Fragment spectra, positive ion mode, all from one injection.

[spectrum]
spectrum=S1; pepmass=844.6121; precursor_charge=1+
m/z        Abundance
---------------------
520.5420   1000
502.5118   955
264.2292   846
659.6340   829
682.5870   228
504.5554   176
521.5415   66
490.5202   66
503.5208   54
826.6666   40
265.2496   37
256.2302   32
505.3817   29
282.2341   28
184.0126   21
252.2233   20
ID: Likely the lipid Hex2Cer 34:1;O2 (C46H87NO13, [M+H-H2O]+). A better scan would help confirm this. Estimated probability 0.72. RT = 36.3 min.
Assigned peaks: 520.5420 = C35H70NO+; 659.6340 = C44H83O3+ (C2H3NO9 lost); 682.5870 = C45H78O4+•

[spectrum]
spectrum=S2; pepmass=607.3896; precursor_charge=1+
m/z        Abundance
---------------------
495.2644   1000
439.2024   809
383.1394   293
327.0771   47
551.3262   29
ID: C38H56O4P+; most likely C38H55O4P as [M+H]+. No structure assigned. Class: Organic phosphoric acids and derivatives. Estimated probability 0.88. RT = 40.0 min.
Assigned peaks: 327.0771 = C18H16O4P+; 383.1394 = C22H24O4P+; 439.2024 = C26H32O4P+ (C12H24 lost); 495.2644 = C30H40O4P+ (C8H16 lost)
Ranked candidates for C38H55O4P [M+H]+: CC(C)(C)c1ccc(OP(=O)(Oc2ccc(C(C)(C)C)cc2C(C)(C)C)Oc2ccc(C(C)(C)C)cc2C(C)(C)C)cc1 (in silico) 0.16; (2-tert-butylphenyl) bis(2,4-ditert-butylphenyl) phosphate, CC(C)(C)c1ccc(OP(=O)(Oc2ccccc2C(C)(C)C)Oc2ccc(C(C)(C)C)cc2C(C)(C)C)c(C(C)(C)C)c1 0.04; not listed 0.80

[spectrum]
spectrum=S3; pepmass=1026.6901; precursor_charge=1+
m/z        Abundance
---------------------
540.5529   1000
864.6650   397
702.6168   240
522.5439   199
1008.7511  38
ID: Tentative composition C52H100NO18+. A better scan would help confirm this. Much of the strong signal is not assigned to this ion. RT = 37.1 min

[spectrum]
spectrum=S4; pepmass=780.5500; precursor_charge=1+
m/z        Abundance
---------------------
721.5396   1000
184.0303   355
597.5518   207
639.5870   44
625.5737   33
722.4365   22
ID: C44H79NO8P+; most likely C44H78NO8P as [M+H]+. No structure assigned. A better scan would help confirm this. Estimated probability 0.71. RT = 37.6 min.
Assigned peaks: 721.5396 = C42H76NO6P+•

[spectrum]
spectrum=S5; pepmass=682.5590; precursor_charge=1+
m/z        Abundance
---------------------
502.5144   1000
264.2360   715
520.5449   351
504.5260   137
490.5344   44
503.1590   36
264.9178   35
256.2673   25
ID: Likely inorganic or metal-containing ion. Estimated probability 0.80. RT = 38.4 min

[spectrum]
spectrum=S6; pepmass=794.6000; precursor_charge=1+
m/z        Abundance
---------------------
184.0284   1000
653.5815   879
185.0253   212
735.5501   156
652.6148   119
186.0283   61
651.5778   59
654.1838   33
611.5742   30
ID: Tentative composition C46H85NO7P+. RT = 40.2 min.
Assigned peaks: 184.0284 = C8H9O3P+•

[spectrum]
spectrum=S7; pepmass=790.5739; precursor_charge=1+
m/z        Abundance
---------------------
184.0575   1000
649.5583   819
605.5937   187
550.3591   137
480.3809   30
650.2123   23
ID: Tentative composition C46H81NO7P+. A better scan would help confirm this. RT = 39.5 min

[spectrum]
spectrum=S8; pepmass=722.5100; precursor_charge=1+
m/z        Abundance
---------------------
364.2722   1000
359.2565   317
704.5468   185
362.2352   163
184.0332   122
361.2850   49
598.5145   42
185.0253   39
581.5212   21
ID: Tentative composition C41H73NO7P+. Estimated probability 0.83. RT = 38.6 min.
Assigned peaks: 359.2565 = C23H35O3+; 361.2850 = C20H42O3P+

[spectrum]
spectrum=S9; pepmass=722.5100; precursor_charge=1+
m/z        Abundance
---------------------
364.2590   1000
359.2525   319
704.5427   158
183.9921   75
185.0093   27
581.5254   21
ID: Tentative composition C41H73NO7P+. Estimated probability 0.52. RT = 39.7 min.
Assigned peaks: 364.2590 = C18H39NO4P+

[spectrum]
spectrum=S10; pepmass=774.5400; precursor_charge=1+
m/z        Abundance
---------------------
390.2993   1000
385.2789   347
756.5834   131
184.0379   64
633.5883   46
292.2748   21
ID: The ion is C45H77NO7P+. Class: Glycerophospholipids. A better scan would help confirm this. Estimated probability 0.97. RT = 41.3 min.
Assigned peaks: 390.2993 = C24H40NO3+

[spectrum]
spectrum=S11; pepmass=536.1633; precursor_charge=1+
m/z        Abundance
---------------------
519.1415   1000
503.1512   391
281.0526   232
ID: Likely siloxane background ion. A better scan would help confirm this. Estimated probability 0.93. RT = 40.9 min

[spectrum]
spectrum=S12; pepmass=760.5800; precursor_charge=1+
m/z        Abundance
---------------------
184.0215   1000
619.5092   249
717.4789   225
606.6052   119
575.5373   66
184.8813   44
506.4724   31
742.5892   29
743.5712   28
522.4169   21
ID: Tentative composition C42H83NO8P+. A better scan would help confirm this. RT = 36.4 min

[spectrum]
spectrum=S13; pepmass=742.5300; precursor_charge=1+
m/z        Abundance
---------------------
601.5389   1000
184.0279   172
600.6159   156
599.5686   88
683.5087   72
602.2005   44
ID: Tentative composition C39H78NNaO8P+. A better scan would help confirm this. RT = 39.7 min

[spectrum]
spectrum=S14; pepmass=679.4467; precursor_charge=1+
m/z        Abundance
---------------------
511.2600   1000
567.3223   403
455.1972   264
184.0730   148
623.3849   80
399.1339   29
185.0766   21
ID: C42H64O5P+; most likely C42H63O5P as [M+H]+. No structure assigned. Class: Organic phosphoric acids and derivatives. Estimated probability 0.81. RT = 37.2 min.
Assigned peaks: 455.1972 = C26H32O5P+; 511.2600 = C30H40O5P+ (C12H24 lost); 567.3223 = C34H48O5P+ (C8H16 lost); 623.3849 = C38H56O5P+ (C4H8 lost)

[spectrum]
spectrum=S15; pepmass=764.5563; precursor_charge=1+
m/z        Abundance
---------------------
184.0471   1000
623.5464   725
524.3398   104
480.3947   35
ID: Tentative composition C44H79NO7P+. Much of the strong signal is not assigned to this ion. RT = 37.4 min

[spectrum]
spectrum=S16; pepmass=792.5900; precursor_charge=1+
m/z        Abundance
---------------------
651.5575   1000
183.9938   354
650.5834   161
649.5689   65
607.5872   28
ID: Tentative composition C46H83NO7P+. A better scan would help confirm this. Estimated probability 0.68. RT = 38.9 min.
Assigned peaks: 649.5689 = C41H78O3P+ (C5H5NO4 lost)

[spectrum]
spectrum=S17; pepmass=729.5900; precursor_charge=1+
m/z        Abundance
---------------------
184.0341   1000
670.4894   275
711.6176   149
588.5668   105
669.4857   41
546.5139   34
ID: Tentative composition C41H82N2O6P+. A better scan would help confirm this. Much of the strong signal is not assigned to this ion. RT = 37.7 min

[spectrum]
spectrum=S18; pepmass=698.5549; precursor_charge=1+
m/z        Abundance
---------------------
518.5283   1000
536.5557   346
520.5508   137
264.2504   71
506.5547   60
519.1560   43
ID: C40H76NO8+; most likely C40H75NO8 as [M+H]+. No structure assigned. Class: Sphingolipids. A better scan would help confirm this. Estimated probability 0.81. RT = 37.4 min.
Assigned peaks: 518.5283 = C35H68NO+ (C5H8O7 lost)

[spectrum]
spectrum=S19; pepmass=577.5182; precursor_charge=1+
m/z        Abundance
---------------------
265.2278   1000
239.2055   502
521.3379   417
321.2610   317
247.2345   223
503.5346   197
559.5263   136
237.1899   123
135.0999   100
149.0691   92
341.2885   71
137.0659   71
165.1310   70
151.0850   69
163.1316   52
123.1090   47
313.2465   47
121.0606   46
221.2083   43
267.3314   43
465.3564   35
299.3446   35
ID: The ion is C37H69O4+. A better scan would help confirm this. Much of the strong signal is not assigned to this ion. RT = 36.5 min

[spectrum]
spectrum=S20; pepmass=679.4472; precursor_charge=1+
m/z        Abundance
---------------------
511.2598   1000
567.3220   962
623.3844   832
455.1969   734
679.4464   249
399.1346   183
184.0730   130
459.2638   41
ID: C42H64O5P+; most likely C42H63O5P as [M+H]+. No structure assigned. Estimated probability 0.81. RT = 40.8 min.
Assigned peaks: 399.1346 = C22H24O5P+; 455.1969 = C26H32O5P+; 459.2638 = C27H40O4P+; 511.2598 = C30H40O5P+ (C12H24 lost); 567.3220 = C34H48O5P+ (C8H16 lost); 623.3844 = C38H56O5P+ (C4H8 lost); 679.4464 = precursor

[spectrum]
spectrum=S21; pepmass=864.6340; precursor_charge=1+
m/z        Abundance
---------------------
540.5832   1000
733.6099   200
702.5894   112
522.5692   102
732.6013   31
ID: The ion is C46H90NO13+. A better scan would help confirm this. RT = 38.3 min

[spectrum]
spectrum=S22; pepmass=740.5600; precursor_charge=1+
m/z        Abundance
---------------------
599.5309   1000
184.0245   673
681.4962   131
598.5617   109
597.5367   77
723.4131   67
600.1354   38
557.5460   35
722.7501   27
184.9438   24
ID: Tentative composition C42H79NO7P+. Class: Glycerophospholipids. A better scan would help confirm this. Estimated probability 0.80. RT = 36.3 min.
Assigned peaks: 597.5367 = C37H74O3P+ (C5H5NO4 lost)

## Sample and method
Organism or sample type: Homo sapiens
MS platform: LTQ Orbitrap Velos
Preparation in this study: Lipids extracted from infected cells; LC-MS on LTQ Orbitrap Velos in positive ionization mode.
This injection: method: lipidomics, positive ionization, LTQ Orbitrap Velos; dose: MOI 5; strain: 2B4; time: 48 h post-infection; material: cells; treatment: icSARS-CoV delta ORF6 mutant infection
Study: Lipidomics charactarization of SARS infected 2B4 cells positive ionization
